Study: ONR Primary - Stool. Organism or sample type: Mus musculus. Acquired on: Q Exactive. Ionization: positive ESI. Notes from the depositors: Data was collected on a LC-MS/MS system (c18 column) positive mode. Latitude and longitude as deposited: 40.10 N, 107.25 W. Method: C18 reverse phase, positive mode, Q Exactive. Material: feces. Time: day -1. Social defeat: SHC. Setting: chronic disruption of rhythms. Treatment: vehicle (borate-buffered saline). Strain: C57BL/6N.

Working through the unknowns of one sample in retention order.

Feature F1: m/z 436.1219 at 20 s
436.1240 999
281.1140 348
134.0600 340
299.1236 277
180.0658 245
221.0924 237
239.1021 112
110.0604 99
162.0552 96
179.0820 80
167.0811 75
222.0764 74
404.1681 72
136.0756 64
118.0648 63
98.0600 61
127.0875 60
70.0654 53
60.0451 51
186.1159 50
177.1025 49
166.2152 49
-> Small ions: 136.0756 C8H10NO+, 118.0648 C8H8N+, 110.0604 C6H8NO+, 98.0600 C5H8NO+, 70.0654 C4H8N+. Possible markers: 136.0756 (tyrosine immonium), 70.0654 (proline immonium).

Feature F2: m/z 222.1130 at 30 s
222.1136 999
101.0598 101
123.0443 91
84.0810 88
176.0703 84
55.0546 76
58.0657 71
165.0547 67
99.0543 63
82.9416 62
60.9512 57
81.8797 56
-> Ion formula probably C12H16NO3+. This scan alone may not settle the call.
Possible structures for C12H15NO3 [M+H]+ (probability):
Carbofuran, CNC(=O)Oc1cccc2c1OC(C)(C)C2 (0.33)
none of these (0.67)
Peak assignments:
m/z 222.1136 C12H16NO3+ (precursor)
m/z 176.0703 C10H10NO2+ (C2H6O lost)
m/z 165.0547 C9H9O3+ (C3H7N lost)
m/z 123.0443 C7H7O2+ (C5H9NO lost)
m/z 101.0598 C5H9O2+
m/z 84.0810 C5H10N+
m/z 58.0657 C3H8N+
m/z 55.0546 C4H7+

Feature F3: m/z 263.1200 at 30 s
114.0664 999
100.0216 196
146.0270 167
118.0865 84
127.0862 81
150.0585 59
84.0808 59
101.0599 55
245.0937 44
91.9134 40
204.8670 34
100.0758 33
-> Small ions: 118.0865 C5H12NO2+, 84.0808 C5H10N+.

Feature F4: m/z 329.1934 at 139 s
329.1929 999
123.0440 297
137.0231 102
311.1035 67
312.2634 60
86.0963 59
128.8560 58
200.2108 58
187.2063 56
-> Small ions: 123.0440 C7H7O2+, 86.0963 C5H12N+. Possible markers: 86.0963 (leucine or isoleucine immonium).

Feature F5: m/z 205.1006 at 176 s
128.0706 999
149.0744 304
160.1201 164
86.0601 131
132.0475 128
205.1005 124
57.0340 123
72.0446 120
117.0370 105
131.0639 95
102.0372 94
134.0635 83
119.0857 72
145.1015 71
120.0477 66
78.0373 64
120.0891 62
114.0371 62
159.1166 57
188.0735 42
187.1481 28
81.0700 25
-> Ion C8H17N2O2S+, likely [M+H]+ of C8H16N2O2S; structure open.
Possible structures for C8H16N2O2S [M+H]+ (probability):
CCC(=O)NCCC(=O)NCCS (in silico) (0.15)
none of these (0.85)
Peak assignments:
m/z 205.1005 C8H17N2O2S+ (precursor)
m/z 188.0735 C8H14NO2S+ (NH3 lost)
m/z 149.0744 C5H13N2OS+ (C3H4O lost)
m/z 134.0635 C5H12NOS+ (C3H5NO lost)
m/z 132.0475 C5H10NOS+ (C3H7NO lost)
m/z 131.0639 C5H11N2S+ (C3H6O2 lost)
m/z 128.0706 C6H10NO2+ (C2H7NS lost)
m/z 120.0477 C4H10NOS+ (C4H7NO lost)
m/z 117.0370 C5H9OS+ (C3H8N2O lost)
m/z 114.0371 C5H8NS+ (C3H9NO2 lost)
m/z 102.0372 C4H8NS+
m/z 86.0601 C4H8NO+
m/z 78.0373 C2H8NS+
m/z 72.0446 C3H6NO+
m/z 57.0340 C3H5O+

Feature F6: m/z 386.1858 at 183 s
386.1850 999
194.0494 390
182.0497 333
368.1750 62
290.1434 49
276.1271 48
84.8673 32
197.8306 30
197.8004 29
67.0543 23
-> Losses from the precursor: H2O to 368.1750. Small ions: 67.0543 C5H7+.

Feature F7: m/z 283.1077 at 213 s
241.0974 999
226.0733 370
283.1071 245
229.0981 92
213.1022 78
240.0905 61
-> Ion formula probably C16H15N2O3+. This ion alone may not settle the call.
Peak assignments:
m/z 283.1071 C16H15N2O3+ (precursor)
m/z 241.0974 C14H13N2O2+ (C2H2O lost)
m/z 229.0981 C13H13N2O2+ (C3H2O lost)
m/z 226.0733 C13H10N2O2+•
m/z 213.1022 C13H13N2O+ (C3H2O2 lost)

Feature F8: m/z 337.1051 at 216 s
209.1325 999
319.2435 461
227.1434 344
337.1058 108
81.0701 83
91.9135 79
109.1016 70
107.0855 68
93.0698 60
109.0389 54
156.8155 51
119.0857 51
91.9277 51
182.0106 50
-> Ion formula probably C18H18NaO5+. The call may need more than this one scan.
Peak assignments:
m/z 337.1058 C18H18NaO5+ (precursor)
m/z 209.1325 C16H17+
m/z 119.0857 C9H11+
m/z 109.1016 C8H13+
m/z 107.0855 C8H11+
m/z 93.0698 C7H9+
m/z 81.0701 C6H9+

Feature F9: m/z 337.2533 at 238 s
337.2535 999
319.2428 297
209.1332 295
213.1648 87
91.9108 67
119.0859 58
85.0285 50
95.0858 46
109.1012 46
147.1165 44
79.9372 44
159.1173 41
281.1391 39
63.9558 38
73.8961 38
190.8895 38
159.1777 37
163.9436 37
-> The ion is C24H33O+. This scan alone may not settle the call.
Peak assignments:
m/z 337.2535 C24H33O+ (precursor)
m/z 319.2428 C24H31+ (H2O lost)
m/z 213.1648 C16H21+
m/z 209.1332 C16H17+
m/z 159.1173 C12H15+
m/z 147.1165 C11H15+
m/z 119.0859 C9H11+
m/z 109.1012 C8H13+
m/z 95.0858 C7H11+

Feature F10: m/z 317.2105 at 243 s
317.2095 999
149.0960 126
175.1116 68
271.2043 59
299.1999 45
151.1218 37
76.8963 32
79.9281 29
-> Ion C20H29O3+, likely [M+H]+ of C20H28O3; structure open.
Possible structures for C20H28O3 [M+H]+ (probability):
4beta-Carboxy-19-nortotarol, CC(C)c1c(O)ccc2c1CCC1C(C)(C(=O)O)CCCC21C (0.22)
12-Hydroxydehydroabietic Acid, CC(C)c1cc2c(cc1O)C1(C)CCCC(C)(C(=O)O)C1CC2 (0.19)
C=CC1(C)CCC2=C(CCC3C(C)(C(=O)O)CCCC23C)C1=O (0.04)
none of these (0.55)
Peak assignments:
m/z 317.2095 C20H29O3+ (precursor)
m/z 299.1999 C20H27O2+ (H2O lost)
m/z 175.1116 C12H15O+
m/z 149.0960 C10H13O+

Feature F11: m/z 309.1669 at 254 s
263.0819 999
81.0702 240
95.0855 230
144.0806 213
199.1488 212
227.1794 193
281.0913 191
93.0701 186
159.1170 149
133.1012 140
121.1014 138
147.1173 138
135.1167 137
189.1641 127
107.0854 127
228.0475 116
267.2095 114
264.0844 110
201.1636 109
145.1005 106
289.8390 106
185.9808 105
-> Ion formula probably C15H26NaO5+. This scan alone may not settle the call.

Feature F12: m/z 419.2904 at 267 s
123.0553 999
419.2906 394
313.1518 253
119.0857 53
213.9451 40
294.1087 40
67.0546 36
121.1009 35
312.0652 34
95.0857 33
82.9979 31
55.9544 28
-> Ion formula probably C24H39N2O4+.
Peak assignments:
m/z 419.2906 C24H39N2O4+ (precursor)
m/z 123.0553 C6H7N2O+
m/z 119.0857 C9H11+

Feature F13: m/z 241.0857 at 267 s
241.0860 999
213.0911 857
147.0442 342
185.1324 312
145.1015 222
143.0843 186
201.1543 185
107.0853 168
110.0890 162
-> The ion is C15H13O3+.

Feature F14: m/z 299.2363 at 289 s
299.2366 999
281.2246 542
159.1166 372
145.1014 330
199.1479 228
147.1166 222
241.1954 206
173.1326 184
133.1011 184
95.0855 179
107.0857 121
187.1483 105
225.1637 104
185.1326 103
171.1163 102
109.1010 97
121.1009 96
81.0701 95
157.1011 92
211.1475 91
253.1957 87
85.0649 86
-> The ion is C21H31O+.
Peak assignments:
m/z 299.2366 C21H31O+ (precursor)
m/z 253.1957 C19H25+ (C2H6O lost)
m/z 241.1954 C18H25+ (C3H6O lost)
m/z 225.1637 C17H21+ (C4H10O lost)
m/z 211.1475 C16H19+ (C5H12O lost)
m/z 199.1479 C15H19+
m/z 187.1483 C14H19+
m/z 185.1326 C14H17+
m/z 173.1326 C13H17+
m/z 171.1163 C13H15+
m/z 159.1166 C12H15+
m/z 157.1011 C12H13+
m/z 147.1166 C11H15+
m/z 145.1014 C11H13+
m/z 133.1011 C10H13+
m/z 121.1009 C9H13+
m/z 109.1010 C8H13+
m/z 107.0857 C8H11+
m/z 95.0855 C7H11+
m/z 85.0649 C5H9O+
m/z 81.0701 C6H9+

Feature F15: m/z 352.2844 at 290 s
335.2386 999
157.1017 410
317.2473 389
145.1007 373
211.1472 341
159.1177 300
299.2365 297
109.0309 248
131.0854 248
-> Ion formula probably C21H38NO3+.
Possible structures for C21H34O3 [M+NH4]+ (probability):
5alpha-pregnan-3alpha,11beta-diol-20-one, CC(=O)C1CCC2C3CCC4CC(O)CCC4(C)C3C(O)CC12C (0.16)
CC(=O)C1(O)CCC2C3CCC4CC(O)CCC4(C)C3CCC21C (0.10)
CC(=O)C1CCC2C3CC(O)C4CC(O)CCC4(C)C3CCC12C (0.08)
11-Keto-pregnanediol, CC(O)C1CCC2C3CCC4CC(O)CCC4(C)C3C(=O)CC12C (0.05)
none of these (0.61)
Peak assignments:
m/z 317.2473 C21H33O2+ (H2O + NH3 lost)
m/z 299.2365 C21H31O+ (2 H2O + NH3 lost)
m/z 159.1177 C12H15+
m/z 157.1017 C12H13+
m/z 145.1007 C11H13+
m/z 131.0854 C10H11+

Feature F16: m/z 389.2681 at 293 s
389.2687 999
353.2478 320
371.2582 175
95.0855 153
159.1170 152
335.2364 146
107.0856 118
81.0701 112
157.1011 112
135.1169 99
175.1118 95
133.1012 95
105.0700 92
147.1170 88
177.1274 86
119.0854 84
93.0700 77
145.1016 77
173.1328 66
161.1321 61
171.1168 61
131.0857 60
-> Likely CC(CCC(=O)O)C1CCC2C3C(O)C(O)C4CC(O)CCC4(C)C3CC(O)C12C or a close isomer (C24H40O6, [M+H-2H2O]+). Class: Steroids and steroid derivatives.
Possible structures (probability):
3beta,7alpha,12alpha-Trihydroxychol-5-en-24-oic Acid, CC(CCC(=O)O)C1CCC2C3C(O)C=C4CC(O)CCC4(C)C3CC(O)C12C as [M+H-H2O]+ (0.11)
CC(CCC(=O)O)C1CCC2C3C(O)C(O)C4CC(O)CCC4(C)C3CC(O)C12C as [M+H-2H2O]+ (0.05)
CC(CCC(=O)O)C1CCC2C3C(=O)C(O)C4CC(O)CCC4(C)C3CCC12C as [M+H-H2O]+ (0.04)
none of these (0.80)
Peak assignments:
m/z 389.2687 C24H37O4+ (precursor)
m/z 371.2582 C24H35O3+ (H2O lost)
m/z 353.2478 C24H33O2+ (2 H2O lost)
m/z 335.2364 C24H31O+ (3 H2O lost)
m/z 177.1274 C12H17O+
m/z 175.1118 C12H15O+
m/z 173.1328 C13H17+
m/z 171.1168 C13H15+
m/z 161.1321 C12H17+
m/z 159.1170 C12H15+
m/z 157.1011 C12H13+
m/z 147.1170 C11H15+
m/z 145.1016 C11H13+
m/z 135.1169 C10H15+
m/z 133.1012 C10H13+
m/z 131.0857 C10H11+
m/z 119.0854 C9H11+
m/z 107.0856 C8H11+
m/z 105.0700 C8H9+
m/z 95.0855 C7H11+
m/z 93.0700 C7H9+
m/z 81.0701 C6H9+

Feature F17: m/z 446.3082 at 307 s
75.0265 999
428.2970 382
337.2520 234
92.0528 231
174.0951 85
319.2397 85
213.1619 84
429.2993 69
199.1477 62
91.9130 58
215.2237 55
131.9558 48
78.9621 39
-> Ion formula probably C27H44NO2S+.
Possible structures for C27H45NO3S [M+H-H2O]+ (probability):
CSCCNC(=O)CCC(C)C1CCC2C3C(=O)CC4CC(O)CCC4(C)C3CCC12C (in silico) (0.14)
none of these (0.86)
Peak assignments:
m/z 428.2970 C27H42NOS+ (H2O lost)
m/z 337.2520 C24H33O+
m/z 199.1477 C15H19+
m/z 174.0951 C8H16NOS+
m/z 92.0528 C3H10NS+
m/z 75.0265 C3H7S+

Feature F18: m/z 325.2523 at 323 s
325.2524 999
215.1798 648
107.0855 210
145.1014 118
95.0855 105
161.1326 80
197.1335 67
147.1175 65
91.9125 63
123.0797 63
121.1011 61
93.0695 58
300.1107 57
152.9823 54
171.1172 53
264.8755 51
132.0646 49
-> Ion formula probably C23H33O+.
Possible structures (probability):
CC12CCC(O)CC1CCC1C2CCC23CC4CC4C(=O)C2CCC13 as [M+H-H2O]+ (0.07)
CC12CCCCC1=CCC1C2CCC2(C)C(c3ccoc3)CCC12 as [M+H]+ (0.04)
C#CC1(O)CCC2(C)C(CCC3C2CCC2(C)C(C(C)=O)CCC32)C1 as [M+H-H2O]+ (0.04)
CC(=O)OC(C)C1CCC2C3CCC4CC(=O)CCC4(C)C3CCC12C as [M+H-2H2O]+ (0.03)
none of these (0.82)
Peak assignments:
m/z 325.2524 C23H33O+ (precursor)
m/z 215.1798 C16H23+
m/z 197.1335 C15H17+
m/z 171.1172 C13H15+
m/z 161.1326 C12H17+
m/z 147.1175 C11H15+
m/z 145.1014 C11H13+
m/z 123.0797 C8H11O+
m/z 121.1011 C9H13+
m/z 107.0855 C8H11+
m/z 95.0855 C7H11+
m/z 93.0695 C7H9+

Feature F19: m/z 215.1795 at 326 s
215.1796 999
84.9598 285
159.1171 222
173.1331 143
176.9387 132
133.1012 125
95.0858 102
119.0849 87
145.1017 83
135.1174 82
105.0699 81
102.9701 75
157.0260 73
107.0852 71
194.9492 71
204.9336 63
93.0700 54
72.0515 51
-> Ion formula probably C16H23+.
Peak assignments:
m/z 215.1796 C16H23+ (precursor)
m/z 173.1331 C13H17+ (C3H6 lost)
m/z 159.1171 C12H15+ (C4H8 lost)
m/z 145.1017 C11H13+ (C5H10 lost)
m/z 135.1174 C10H15+ (C6H8 lost)
m/z 133.1012 C10H13+ (C6H10 lost)
m/z 119.0849 C9H11+ (C7H12 lost)
m/z 107.0852 C8H11+
m/z 105.0699 C8H9+
m/z 95.0858 C7H11+
m/z 93.0700 C7H9+

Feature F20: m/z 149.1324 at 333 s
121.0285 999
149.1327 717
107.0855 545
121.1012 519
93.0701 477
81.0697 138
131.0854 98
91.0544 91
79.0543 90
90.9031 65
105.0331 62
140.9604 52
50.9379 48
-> The ion is C11H17+.
Peak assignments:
m/z 149.1327 C11H17+ (precursor)
m/z 121.1012 C9H13+ (C2H4 lost)
m/z 107.0855 C8H11+ (C3H6 lost)
m/z 93.0701 C7H9+ (C4H8 lost)
m/z 91.0544 C7H7+ (C4H10 lost)
m/z 81.0697 C6H9+ (C5H8 lost)
m/z 79.0543 C6H7+ (C5H10 lost)

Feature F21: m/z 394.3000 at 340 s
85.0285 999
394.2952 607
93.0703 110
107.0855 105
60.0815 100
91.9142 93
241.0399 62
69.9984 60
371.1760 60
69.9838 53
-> Small ions: 107.0855 C8H11+, 93.0703 C7H9+, 85.0285 C4H5O2+. Possible markers: 85.0285 (the acylcarnitine marker).

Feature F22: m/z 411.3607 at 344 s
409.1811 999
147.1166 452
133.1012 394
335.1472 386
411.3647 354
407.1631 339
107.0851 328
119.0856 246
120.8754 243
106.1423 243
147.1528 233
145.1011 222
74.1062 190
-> Small ions: 147.1166 C11H15+, 145.1011 C11H13+, 133.1012 C10H13+, 119.0856 C9H11+, 107.0851 C8H11+.
